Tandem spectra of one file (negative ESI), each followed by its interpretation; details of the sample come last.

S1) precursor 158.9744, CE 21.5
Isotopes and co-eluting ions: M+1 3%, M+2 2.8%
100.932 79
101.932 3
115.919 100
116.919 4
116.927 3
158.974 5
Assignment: Reads as inorganic or metal-containing ion. tR 1251 s.

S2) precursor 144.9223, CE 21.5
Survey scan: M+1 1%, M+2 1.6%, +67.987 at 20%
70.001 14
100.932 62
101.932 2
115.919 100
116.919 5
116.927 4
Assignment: Reads as inorganic or metal-containing ion. tR 1251 s.

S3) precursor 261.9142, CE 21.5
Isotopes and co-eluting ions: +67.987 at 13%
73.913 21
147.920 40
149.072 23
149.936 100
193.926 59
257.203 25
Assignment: Reads as inorganic or metal-containing ion. A better scan would help confirm this. tR 1252 s.

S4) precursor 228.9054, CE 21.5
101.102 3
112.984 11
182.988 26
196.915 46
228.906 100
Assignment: Reads as inorganic or metal-containing ion. tR 1253 s.

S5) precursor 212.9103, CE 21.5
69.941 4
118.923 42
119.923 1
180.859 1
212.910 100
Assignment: Reads as inorganic or metal-containing ion. tR 1253 s.

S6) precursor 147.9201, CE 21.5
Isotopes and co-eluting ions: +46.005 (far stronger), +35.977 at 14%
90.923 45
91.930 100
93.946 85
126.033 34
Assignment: Reads as inorganic or metal-containing ion. tR 1253 s.

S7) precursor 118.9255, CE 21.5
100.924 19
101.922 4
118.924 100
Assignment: Reads as inorganic or metal-containing ion. A better scan would help confirm this. The spectrum may be mixed. tR 1254 s.

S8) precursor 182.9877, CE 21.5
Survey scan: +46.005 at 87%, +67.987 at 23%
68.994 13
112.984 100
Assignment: Reads as inorganic or metal-containing ion. A better scan would help confirm this. tR 1255 s.

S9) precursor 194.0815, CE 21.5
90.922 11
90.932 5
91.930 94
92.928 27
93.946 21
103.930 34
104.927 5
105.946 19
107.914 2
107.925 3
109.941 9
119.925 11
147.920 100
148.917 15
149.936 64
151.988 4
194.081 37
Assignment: Reads as inorganic or metal-containing ion. The spectrum may be mixed. tR 1255 s.

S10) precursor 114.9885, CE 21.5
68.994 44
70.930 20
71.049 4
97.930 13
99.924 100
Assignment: Reads as inorganic or metal-containing ion. The spectrum may be mixed. tR 1256 s.

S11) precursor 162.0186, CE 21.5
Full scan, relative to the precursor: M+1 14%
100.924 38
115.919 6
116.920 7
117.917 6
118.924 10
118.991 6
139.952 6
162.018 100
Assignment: Reads as inorganic or metal-containing ion. tR 1256 s.

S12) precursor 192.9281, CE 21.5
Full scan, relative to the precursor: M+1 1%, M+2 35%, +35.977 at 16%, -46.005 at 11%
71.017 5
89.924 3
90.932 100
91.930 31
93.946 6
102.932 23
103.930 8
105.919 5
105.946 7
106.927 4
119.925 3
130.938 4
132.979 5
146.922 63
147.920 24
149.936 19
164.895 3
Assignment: Reads as inorganic or metal-containing ion. tR 1256 s.

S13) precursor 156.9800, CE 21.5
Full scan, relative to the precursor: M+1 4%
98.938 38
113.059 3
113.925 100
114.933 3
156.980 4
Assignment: Reads as inorganic or metal-containing ion. tR 1256 s.

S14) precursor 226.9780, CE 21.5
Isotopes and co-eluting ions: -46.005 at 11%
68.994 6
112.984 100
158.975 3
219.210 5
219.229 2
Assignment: Reads as inorganic or metal-containing ion. A better scan would help confirm this. tR 1256 s.

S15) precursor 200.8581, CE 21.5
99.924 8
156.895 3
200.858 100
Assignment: Reads as inorganic or metal-containing ion. A better scan would help confirm this. tR 1257 s.

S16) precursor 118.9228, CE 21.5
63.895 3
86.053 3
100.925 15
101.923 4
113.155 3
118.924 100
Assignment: Reads as inorganic or metal-containing ion. The spectrum may be mixed. tR 1257 s.

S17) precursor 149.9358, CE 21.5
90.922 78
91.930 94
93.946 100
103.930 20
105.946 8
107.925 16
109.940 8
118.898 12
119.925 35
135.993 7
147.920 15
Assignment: Reads as inorganic or metal-containing ion. tR 1257 s.

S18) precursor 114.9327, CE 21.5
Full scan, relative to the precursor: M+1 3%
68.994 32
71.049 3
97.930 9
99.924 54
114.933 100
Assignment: Reads as inorganic or metal-containing ion. A better scan would help confirm this. tR 1257 s.

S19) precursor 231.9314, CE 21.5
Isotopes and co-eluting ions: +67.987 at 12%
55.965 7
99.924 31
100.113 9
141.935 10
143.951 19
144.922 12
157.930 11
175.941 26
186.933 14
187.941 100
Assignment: Reads as inorganic or metal-containing ion. tR 1258 s.

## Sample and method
Species: Solanum lycopersicum
Instrument: Thermo Q Exactive Plus Orbitrap
Study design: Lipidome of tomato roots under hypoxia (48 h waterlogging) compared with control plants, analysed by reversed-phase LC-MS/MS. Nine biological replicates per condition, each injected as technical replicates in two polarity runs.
Method: C30 reversed phase, negative mode
Material: roots
Extract: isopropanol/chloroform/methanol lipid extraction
Strain: Moneymaker
Treatment: control (no waterlogging)
Data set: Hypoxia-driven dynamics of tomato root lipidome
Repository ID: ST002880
